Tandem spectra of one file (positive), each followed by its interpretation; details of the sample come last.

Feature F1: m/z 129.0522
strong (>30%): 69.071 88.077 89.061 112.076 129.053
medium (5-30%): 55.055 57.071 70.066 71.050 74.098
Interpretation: By mass alone: 89.061 C4H9O2+. Commonly read as 89.061 (polyethylene glycol unit), though other structures fit. No confident formula. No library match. Observed at 109 s.

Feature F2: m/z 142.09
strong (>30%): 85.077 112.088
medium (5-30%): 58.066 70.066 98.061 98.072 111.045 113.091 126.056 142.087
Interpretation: No confident formula. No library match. Observed at 110 s.

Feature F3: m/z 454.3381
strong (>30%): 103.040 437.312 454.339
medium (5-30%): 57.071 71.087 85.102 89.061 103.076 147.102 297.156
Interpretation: By mass alone: 103.076 C5H11O2+, 103.040 C4H7O3+, 89.061 C4H9O2+, 85.102 C6H13+, 71.087 C5H11+. Commonly read as 89.061 (polyethylene glycol unit), though other structures fit. No confident formula. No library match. Observed at 116 s.

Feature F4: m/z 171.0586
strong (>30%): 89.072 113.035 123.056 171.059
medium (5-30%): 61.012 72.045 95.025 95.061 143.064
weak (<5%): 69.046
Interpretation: By mass alone: 123.056 C6H7N2O+, 95.061 C5H7N2+, 95.025 C4H3N2O+, 72.045 C3H6NO+. No confident formula. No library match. Observed at 118 s.

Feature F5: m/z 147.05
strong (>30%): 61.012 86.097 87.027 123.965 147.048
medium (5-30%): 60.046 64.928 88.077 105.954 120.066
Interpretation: No confident formula. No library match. Observed at 120 s.

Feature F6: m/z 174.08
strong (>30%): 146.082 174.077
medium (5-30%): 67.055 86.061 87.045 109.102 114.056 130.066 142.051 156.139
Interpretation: By mass alone: 130.066 C9H8N+, 109.102 C8H13+, 67.055 C5H7+. Commonly read as 130.066 (indole methylene), though other structures fit. No confident formula. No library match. Observed at 122 s.

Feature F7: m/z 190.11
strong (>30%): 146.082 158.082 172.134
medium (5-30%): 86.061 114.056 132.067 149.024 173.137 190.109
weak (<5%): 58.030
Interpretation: By mass alone: 158.082 C7H12NO3+, 132.067 C5H10NO3+, 114.056 C5H8NO2+, 86.061 C4H8NO+. No confident formula. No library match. Observed at 123 s.

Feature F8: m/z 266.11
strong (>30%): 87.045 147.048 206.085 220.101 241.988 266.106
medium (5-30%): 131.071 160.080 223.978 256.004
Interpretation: By mass alone: 131.071 C6H11O3+. No confident formula. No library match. Observed at 125 s.

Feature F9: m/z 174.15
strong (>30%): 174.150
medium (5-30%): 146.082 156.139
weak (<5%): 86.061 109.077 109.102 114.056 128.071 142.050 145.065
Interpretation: By mass alone: 156.139 C9H18NO+, 86.061 C4H8NO+. No confident formula. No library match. Observed at 131 s.

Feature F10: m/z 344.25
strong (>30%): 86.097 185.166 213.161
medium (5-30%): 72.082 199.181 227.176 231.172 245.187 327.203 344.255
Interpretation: By mass alone: 86.097 C5H12N+, 72.082 C4H10N+. Commonly read as 86.097 (leucine or isoleucine immonium), though other structures fit. No confident formula. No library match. Observed at 131 s.

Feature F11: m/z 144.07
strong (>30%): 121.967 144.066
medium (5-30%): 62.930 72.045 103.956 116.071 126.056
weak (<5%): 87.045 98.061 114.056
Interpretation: No confident formula. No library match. Observed at 132 s.

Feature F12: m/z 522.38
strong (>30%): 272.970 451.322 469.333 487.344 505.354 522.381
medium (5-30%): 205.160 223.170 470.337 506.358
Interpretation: No confident formula. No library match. Observed at 136 s.

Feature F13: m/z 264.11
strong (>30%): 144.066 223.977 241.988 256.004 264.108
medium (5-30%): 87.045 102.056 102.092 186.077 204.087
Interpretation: By mass alone: 144.066 C6H10NO3+, 102.092 C5H12NO+, 102.056 C4H8NO2+, 87.045 C4H7O2+. No confident formula. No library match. Observed at 136 s.

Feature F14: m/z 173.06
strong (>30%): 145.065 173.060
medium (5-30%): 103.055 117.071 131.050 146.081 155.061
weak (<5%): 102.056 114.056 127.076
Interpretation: By mass alone: 117.071 C9H9+, 103.055 C8H7+. No confident formula. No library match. Observed at 137 s.

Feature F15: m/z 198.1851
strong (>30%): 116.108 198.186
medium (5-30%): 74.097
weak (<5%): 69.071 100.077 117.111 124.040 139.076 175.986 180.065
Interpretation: By mass alone: 116.108 C6H14NO+, 74.097 C4H12N+. No confident formula. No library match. Observed at 139 s.

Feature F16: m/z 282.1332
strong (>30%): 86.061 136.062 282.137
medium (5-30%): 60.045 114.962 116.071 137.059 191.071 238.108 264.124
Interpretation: By mass alone: 116.071 C5H10NO2+, 86.061 C4H8NO+, 60.045 C2H6NO+. No confident formula. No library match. Observed at 140 s.

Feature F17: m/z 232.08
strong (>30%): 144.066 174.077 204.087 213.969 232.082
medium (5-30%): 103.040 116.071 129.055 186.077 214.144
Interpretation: By mass alone: 116.071 C5H10NO2+, 103.040 C4H7O3+. No confident formula. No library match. Observed at 141 s.

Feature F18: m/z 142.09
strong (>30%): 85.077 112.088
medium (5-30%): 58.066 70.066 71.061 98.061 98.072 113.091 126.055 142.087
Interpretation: No confident formula. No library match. Observed at 142 s.

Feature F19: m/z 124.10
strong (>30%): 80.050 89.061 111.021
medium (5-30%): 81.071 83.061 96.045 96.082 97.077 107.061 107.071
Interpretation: By mass alone: 97.077 C5H9N2+, 96.082 C6H10N+, 83.061 C4H7N2+, 81.071 C6H9+, 80.050 C5H6N+. No confident formula. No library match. Observed at 143 s.

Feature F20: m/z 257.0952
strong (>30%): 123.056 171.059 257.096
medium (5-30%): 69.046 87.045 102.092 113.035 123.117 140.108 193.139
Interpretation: By mass alone: 140.108 C8H14NO+, 123.117 C9H15+, 123.056 C6H7N2O+, 113.035 C4H5N2O2+, 102.092 C5H12NO+, 87.045 C4H7O2+, 69.046 C3H5N2+. No confident formula. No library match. Observed at 144 s.

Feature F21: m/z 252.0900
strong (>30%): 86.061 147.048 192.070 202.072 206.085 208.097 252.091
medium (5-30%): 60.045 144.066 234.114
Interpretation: By mass alone: 144.066 C6H10NO3+, 86.061 C4H8NO+, 60.045 C2H6NO+. No confident formula. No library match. Observed at 146 s.

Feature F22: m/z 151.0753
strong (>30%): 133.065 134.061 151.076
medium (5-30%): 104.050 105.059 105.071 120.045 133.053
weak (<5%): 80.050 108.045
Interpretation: By mass alone: 105.071 C8H9+, 104.050 C7H6N+. No confident formula. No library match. Observed at 146 s.

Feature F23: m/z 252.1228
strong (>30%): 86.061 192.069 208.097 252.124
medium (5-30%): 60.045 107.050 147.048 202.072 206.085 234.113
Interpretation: By mass alone: 107.050 C7H7O+, 86.061 C4H8NO+, 60.045 C2H6NO+. No confident formula. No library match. Observed at 146 s.

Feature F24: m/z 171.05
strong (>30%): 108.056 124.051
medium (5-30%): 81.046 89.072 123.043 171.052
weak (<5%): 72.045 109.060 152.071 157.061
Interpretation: No confident formula. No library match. Observed at 147 s.

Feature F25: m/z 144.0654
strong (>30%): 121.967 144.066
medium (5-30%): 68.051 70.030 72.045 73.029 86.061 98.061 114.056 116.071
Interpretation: By mass alone: 116.071 C5H10NO2+, 114.056 C5H8NO2+, 98.061 C5H8NO+, 86.061 C4H8NO+, 73.029 C3H5O2+, 72.045 C3H6NO+, 70.030 C3H4NO+, 68.051 C4H6N+. No confident formula. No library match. Observed at 148 s.

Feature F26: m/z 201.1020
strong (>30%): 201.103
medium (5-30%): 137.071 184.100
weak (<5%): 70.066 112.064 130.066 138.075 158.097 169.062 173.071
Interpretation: By mass alone: 130.066 C9H8N+. No confident formula. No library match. Observed at 152 s.

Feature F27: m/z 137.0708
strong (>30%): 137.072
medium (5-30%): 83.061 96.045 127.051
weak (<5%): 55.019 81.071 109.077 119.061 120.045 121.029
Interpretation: By mass alone: 119.061 C7H7N2+, 109.077 C6H9N2+, 96.045 C5H6NO+, 83.061 C4H7N2+, 81.071 C6H9+. No confident formula. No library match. Observed at 153 s.

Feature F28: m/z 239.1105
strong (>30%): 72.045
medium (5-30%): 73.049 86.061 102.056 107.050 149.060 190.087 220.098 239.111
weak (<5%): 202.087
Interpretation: Composition C12H16NO4+; not identified further. The selected precursor is its M+1 isotope peak. Observed at 154 s.

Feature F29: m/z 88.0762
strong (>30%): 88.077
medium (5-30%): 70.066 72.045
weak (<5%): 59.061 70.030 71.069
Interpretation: By mass alone: 72.045 C3H6NO+, 70.066 C4H8N+. Commonly read as 70.066 (proline immonium), though other structures fit. No confident formula. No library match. Observed at 155 s.

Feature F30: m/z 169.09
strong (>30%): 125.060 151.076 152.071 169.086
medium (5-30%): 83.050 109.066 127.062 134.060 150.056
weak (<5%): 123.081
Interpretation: No confident formula. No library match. Observed at 156 s.

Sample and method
Species: Avena barbata
Mass spectrometer: Q Exactive
Preparation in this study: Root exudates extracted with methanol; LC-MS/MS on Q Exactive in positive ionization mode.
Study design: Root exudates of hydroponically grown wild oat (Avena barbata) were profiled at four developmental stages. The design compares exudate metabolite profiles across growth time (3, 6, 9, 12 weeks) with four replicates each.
Sample metadata: extract: methanol; setting: hydroponic culture; time: 9 weeks; method: positive mode, MS/MS, Q Exactive; material: root exudate
Title: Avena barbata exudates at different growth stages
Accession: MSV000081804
